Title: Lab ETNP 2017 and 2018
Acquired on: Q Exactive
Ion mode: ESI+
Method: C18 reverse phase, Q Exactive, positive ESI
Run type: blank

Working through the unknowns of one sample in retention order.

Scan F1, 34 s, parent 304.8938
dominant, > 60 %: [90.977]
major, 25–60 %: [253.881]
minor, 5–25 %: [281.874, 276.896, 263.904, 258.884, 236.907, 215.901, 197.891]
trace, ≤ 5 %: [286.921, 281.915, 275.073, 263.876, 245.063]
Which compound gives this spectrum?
Reads as inorganic or metal-containing ion. Estimated probability 0.80.

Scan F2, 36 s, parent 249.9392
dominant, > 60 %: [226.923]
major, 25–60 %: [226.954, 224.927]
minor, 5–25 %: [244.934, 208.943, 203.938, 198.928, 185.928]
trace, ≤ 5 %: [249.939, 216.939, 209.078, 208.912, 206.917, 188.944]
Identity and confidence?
Reads as inorganic or metal-containing ion. Estimated probability 0.80.

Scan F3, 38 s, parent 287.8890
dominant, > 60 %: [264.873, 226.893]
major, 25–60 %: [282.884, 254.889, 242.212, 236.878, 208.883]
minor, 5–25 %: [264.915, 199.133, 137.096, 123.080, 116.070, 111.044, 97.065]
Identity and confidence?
Reads as inorganic or metal-containing ion. Estimated probability 0.80.

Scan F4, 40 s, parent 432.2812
dominant, > 60 %: [133.086 [C6H13O3+ (piece *CCOCCOCCO)], 89.060 [C4H9O2+ (piece *CCOCCO)]]
major, 25–60 %: [415.254 [C18H39O10+ (loss of NH3)]]
minor, 5–25 %: [177.112 [C8H17O4+ (piece *CCOCCOCCOCCO)], 87.044 [C4H7O2+]]
trace, ≤ 5 %: [371.228, 327.202, 283.175, 221.138, 131.070, 107.070]
Best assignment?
Likely Nonaethylene glycol, OCCOCCOCCOCCOCCOCCOCCOCCOCCO (C18H38O10, [M+NH4]+). Class: Organooxygen compounds. Estimated probability 0.88.
Possible structures for C18H38O10 [M+NH4]+ (probability): Nonaethylene glycol, OCCOCCOCCOCCOCCOCCOCCOCCOCCO (0.88); not listed (0.12)

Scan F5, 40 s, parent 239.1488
dominant, > 60 %: [89.060 [C4H9O2+ (loss of C6H14O4)]]
major, 25–60 %: [133.086 [C6H13O3+ (loss of C4H10O3)]]
minor, 5–25 %: [239.149 [C10H23O6+ (precursor)], 197.985, 181.084, 177.112 [C8H17O4+ (loss of C2H6O2)], 123.080]
trace, ≤ 5 %: [221.167, 193.122, 174.969, 151.097 [C6H15O4+ (loss of C4H8O2)], 121.101, 109.065, 107.070]
Identity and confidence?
[M+H]+ of C10H22O6; probably pentaethylene glycol, OCCOCCOCCOCCOCCO or a near isomer. Class: Organooxygen compounds. Estimated probability 0.78.
Possible structures for C10H22O6 [M+H]+ (probability): pentaethylene glycol, OCCOCCOCCOCCOCCO (0.43); not listed (0.57)

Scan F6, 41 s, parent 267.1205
dominant, > 60 %: [267.120 [C12H20NaO5+ (precursor)]]
major, 25–60 %: [209.078 [C9H14NaO4+ (loss of C3H6O)]]
minor, 5–25 %: [179.104 [C9H16NaO2+ (loss of C3H4O3)], 172.005, 123.042 [C5H8NaO2+ (loss of C7H12O3)]]
trace, ≤ 5 %: [249.110 [C12H18NaO4+ (loss of H2O)], 226.016, 221.115 [C11H18NaO3+ (loss of CH2O2)], 191.068 [C9H12NaO3+ (loss of C3H8O2)], 184.989, 156.995, 130.979, 123.080, 89.060 [C4H9O2+ (loss of C8H11NaO3)]]
Which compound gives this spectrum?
Likely formula C12H20O5 ([M+Na]+, ion C12H20NaO5+). Estimated probability 0.82.

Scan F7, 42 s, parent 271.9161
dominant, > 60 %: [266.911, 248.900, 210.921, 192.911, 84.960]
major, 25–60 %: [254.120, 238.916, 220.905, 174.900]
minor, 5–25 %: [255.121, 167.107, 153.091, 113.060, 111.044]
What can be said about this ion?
Reads as inorganic or metal-containing ion. Estimated probability 0.80.

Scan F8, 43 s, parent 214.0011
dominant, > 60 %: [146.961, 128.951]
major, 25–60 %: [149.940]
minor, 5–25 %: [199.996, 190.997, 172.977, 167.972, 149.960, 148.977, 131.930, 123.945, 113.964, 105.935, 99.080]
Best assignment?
Reads as inorganic or metal-containing ion. Estimated probability 0.80.

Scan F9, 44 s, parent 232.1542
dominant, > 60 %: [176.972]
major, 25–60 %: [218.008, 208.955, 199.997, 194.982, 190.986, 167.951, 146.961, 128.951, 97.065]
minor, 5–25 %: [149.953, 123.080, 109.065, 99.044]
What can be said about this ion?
Best ion formula, uncertain: C11H22NO4+. Some main peaks are unassigned, so the spectrum may be mixed.

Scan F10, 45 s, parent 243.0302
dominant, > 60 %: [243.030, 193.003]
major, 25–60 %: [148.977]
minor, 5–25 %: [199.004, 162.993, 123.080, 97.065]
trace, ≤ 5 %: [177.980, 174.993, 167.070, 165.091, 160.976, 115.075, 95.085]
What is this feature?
Reads as metal adduct ion. Estimated probability 0.58.

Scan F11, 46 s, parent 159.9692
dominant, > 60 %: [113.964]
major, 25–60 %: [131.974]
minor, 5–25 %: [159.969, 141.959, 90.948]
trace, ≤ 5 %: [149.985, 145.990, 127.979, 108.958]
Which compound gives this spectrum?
Reads as inorganic or metal-containing ion. Estimated probability 0.80.

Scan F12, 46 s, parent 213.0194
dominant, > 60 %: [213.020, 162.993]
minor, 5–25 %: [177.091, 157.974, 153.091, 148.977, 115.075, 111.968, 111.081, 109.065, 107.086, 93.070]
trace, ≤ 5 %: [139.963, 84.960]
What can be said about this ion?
No confident match or formula.

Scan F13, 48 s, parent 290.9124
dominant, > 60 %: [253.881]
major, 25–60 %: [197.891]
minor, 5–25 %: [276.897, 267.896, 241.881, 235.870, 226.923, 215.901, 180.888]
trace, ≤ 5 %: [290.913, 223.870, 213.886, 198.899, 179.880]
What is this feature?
Reads as inorganic or metal-containing ion. Estimated probability 0.80.

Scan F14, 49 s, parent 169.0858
dominant, > 60 %: [109.065 [C7H9O+ (loss of C2H4O2)]]
major, 25–60 %: [123.080, 81.070 [C6H9+ (loss of C3H4O3)]]
minor, 5–25 %: [169.086, 145.990, 131.974, 128.019, 127.979, 127.075, 122.974, 113.964, 111.044 [C6H7O2+ (loss of C3H6O)], 104.963, 90.948]
Which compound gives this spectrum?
Likely formula C9H12O3 ([M+H]+, ion C9H13O3+). Estimated probability 0.80.
Possible structures for C9H12O3 [M+H]+ (probability): 3-methyl-2-(3-oxobutyl)-2H-furan-5-one, CC(=O)CCC1OC(=O)C=C1C (0.07); 3,5-dimethyl-5-(2-oxopropyl)furan-2-one, CC(=O)CC1(C)C=C(C)C(=O)O1 (0.07); CC(=O)CCC1=C(C)COC1=O (in silico) (0.05); not listed (0.81)

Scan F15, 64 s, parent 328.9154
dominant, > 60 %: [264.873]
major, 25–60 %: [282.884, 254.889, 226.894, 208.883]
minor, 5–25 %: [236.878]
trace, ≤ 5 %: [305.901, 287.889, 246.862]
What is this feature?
Reads as inorganic or metal-containing ion. Estimated probability 0.80.

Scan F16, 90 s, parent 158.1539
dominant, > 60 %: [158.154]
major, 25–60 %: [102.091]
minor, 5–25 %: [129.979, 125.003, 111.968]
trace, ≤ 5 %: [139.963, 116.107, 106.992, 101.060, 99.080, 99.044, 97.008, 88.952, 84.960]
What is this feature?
Likely formula C9H19NO ([M+H]+, ion C9H20NO+).

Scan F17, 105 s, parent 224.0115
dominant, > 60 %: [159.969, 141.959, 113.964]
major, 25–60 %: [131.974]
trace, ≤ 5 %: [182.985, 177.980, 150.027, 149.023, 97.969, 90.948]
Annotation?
Reads as inorganic or metal-containing ion. Estimated probability 0.80.

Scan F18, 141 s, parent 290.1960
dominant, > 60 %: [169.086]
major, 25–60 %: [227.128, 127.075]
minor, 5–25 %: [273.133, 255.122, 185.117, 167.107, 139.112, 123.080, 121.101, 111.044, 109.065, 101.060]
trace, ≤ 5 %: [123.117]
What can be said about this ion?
Best ion formula, uncertain: C14H28NO5+.

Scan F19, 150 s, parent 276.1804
dominant, > 60 %: [241.107, 183.101 [C10H15O3+ (loss of C3H11NO2)], 123.080, 115.075 [C6H11O2+ (loss of C7H15NO3)]]
major, 25–60 %: [259.117, 213.111 [C11H17O4+ (loss of C2H9NO)], 181.086 [C10H13O3+ (loss of C3H13NO2)], 155.070, 153.092, 139.075, 121.101, 111.080 [C7H11O+ (loss of C6H15NO4)], 101.060 [C5H9O2+ (loss of C8H17NO3)], 97.065 [C6H9O+ (loss of C7H17NO4)]]
Which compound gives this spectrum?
Likely formula C13H22O5 ([M+NH4]+, ion C13H26NO5+). Estimated probability 0.84.

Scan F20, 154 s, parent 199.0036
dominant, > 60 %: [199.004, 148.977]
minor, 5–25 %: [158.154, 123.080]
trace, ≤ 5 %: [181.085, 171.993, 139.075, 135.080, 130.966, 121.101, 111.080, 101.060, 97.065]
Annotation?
Reads as inorganic or metal-containing ion. Estimated probability 0.80.

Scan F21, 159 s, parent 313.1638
dominant, > 60 %: [313.162 [C14H26NaO6+ (precursor)], 181.083 [C8H14NaO3+ (loss of C6H12O3)]]
minor, 5–25 %: [295.117, 255.121 [C11H20NaO5+ (loss of C3H6O)], 209.078 [C9H14NaO4+ (loss of C5H12O2)], 195.099 [C9H16NaO3+ (loss of C5H10O3)], 183.062 [C7H12NaO4+ (loss of C7H14O2)], 138.066, 137.058 [C6H10NaO2+ (loss of C8H16O4)], 123.042 [C5H8NaO2+ (loss of C9H18O4)], 95.047 [C4H8NaO+]]
trace, ≤ 5 %: [283.114 [C12H20NaO6+ (loss of C2H6)], 165.052 [C7H10NaO3+ (loss of C7H16O3)], 80.024]
Annotation?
Likely formula C14H26O6 ([M+Na]+, ion C14H26NaO6+). Estimated probability 0.88.

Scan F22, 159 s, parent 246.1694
dominant, > 60 %: [183.102 [C10H15O3+ (loss of C2H9NO)], 169.086, 123.080]
major, 25–60 %: [170.089, 165.091 [C10H13O2+ (loss of C2H11NO2)], 109.065 [C7H9O+ (loss of C5H15NO3)], 101.060 [C5H9O2+ (loss of C7H15NO2)]]
minor, 5–25 %: [229.107, 211.133 [C12H19O3+ (loss of H2O + NH3)], 211.097, 193.123 [C12H17O2+ (loss of 2 H2O + NH3)], 153.055, 147.117 [C11H15+ (loss of CH9NO4)], 141.091]
What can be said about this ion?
Likely formula C12H20O4 ([M+NH4]+, ion C12H24NO4+). Estimated probability 0.73.

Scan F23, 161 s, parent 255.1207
dominant, > 60 %: [255.120 [C11H20NaO5+ (precursor)]]
major, 25–60 %: [237.106, 181.084 [C8H14NaO3+ (loss of C3H6O2)], 179.106 [C11H15O2+ (loss of H5NaO3)], 123.042 [C5H8NaO2+ (loss of C6H12O3)]]
minor, 5–25 %: [219.102, 197.079 [C8H14NaO4+ (loss of C3H6O)], 195.101 [C11H15O3+ (loss of H5NaO2)], 191.107, 137.096, 123.080, 109.065 [C7H9O+ (loss of C4H11NaO4)], 97.065 [C6H9O+ (loss of C5H11NaO4)], 95.086 [C7H11+ (loss of C4H9NaO5)]]
What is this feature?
Likely formula C11H20O5 ([M+Na]+, ion C11H20NaO5+). A better scan would help confirm this. Estimated probability 0.72.

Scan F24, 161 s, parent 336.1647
dominant, > 60 %: [106.050 [C3H8NO3+]]
major, 25–60 %: [204.123 [C9H18NO4+ (loss of C5H8O4)]]
minor, 5–25 %: [295.115, 186.113 [C9H16NO3+ (loss of C5H10O5)], 169.086, 125.059, 123.080, 115.075 [C6H11O2+], 109.065 [C7H9O+], 101.060 [C5H9O2+], 99.080 [C6H11O+], 97.065 [C6H9O+], 88.039 [C3H6NO2+]]
trace, ≤ 5 %: [99.044]
Best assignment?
Best ion formula, uncertain: C14H26NO8+. Estimated probability 0.59.

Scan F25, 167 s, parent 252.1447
dominant, > 60 %: [252.144 [C10H22NO6+ (precursor)], 104.107 [C5H14NO+ (loss of C5H8O5)]]
minor, 5–25 %: [211.095, 136.062, 132.102 [C6H14NO2+ (loss of C4H8O4)]]
trace, ≤ 5 %: [234.149]
Which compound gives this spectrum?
Likely formula C10H22NO6 ([M]+, ion C10H22NO6+). Estimated probability 0.79.
Possible structures for C10H22NO6 [M]+ (probability): C[N+](C)(C)CCOC(=O)C(O)C(O)C(O)CO (in silico) (0.20); not listed (0.80)

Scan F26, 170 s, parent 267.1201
dominant, > 60 %: [267.120 [C12H20NaO5+ (precursor)]]
major, 25–60 %: [209.078 [C9H14NaO4+ (loss of C3H6O)]]
minor, 5–25 %: [249.109 [C12H18NaO4+ (loss of H2O)], 179.104 [C9H16NaO2+ (loss of C3H4O3)], 123.080, 123.042 [C5H8NaO2+ (loss of C7H12O3)]]
trace, ≤ 5 %: [221.115 [C11H18NaO3+ (loss of CH2O2)], 209.117 [C12H17O3+ (loss of H3NaO2)], 191.068 [C9H12NaO3+ (loss of C3H8O2)], 179.068 [C8H12NaO3+ (loss of C4H8O2)], 169.086, 161.095 [C9H14NaO+ (loss of C3H6O4)], 121.101, 109.065 [C7H9O+ (loss of C5H11NaO4)]]
Annotation?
Likely formula C12H20O5 ([M+Na]+, ion C12H20NaO5+). Estimated probability 0.86.

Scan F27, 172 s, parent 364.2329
dominant, > 60 %: [169.086, 123.080, 115.075 [C6H11O2+], 101.060 [C5H9O2+], 97.065 [C6H9O+]]
major, 25–60 %: [364.234 [C17H34NO7+ (precursor)], 185.080 [C9H13O4+ (loss of C8H21NO3)], 125.060, 113.060 [C6H9O2+], 111.080 [C7H11O+], 111.044 [C6H7O2+], 109.065 [C7H9O+], 99.044 [C5H7O2+]]
minor, 5–25 %: [95.085 [C7H11+]]
Annotation?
Likely formula C17H30O7 ([M+NH4]+, ion C17H34NO7+). Estimated probability 0.87.

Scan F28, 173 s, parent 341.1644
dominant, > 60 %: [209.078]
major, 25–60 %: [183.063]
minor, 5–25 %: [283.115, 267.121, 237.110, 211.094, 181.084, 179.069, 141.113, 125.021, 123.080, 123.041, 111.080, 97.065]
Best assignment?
Fragments with one fitting formula: 141.113 C6H13N4+, 111.080 C7H11O+, 97.065 C6H9O+.

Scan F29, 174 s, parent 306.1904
dominant, > 60 %: [169.086, 115.075 [C6H11O2+ (loss of C8H17NO4)], 101.060 [C5H9O2+], 97.065 [C6H9O+]]
major, 25–60 %: [306.191 [C14H28NO6+ (precursor)], 183.102, 131.070, 127.075, 123.080, 121.101, 113.060 [C6H9O2+ (loss of C8H19NO4)], 111.080 [C7H11O+ (loss of C7H17NO5)], 109.065 [C7H9O+ (loss of C7H19NO5)], 99.044 [C5H7O2+]]
Annotation?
Best ion formula, uncertain: C14H28NO6+. This ion alone may not settle the call. Estimated probability 0.63.
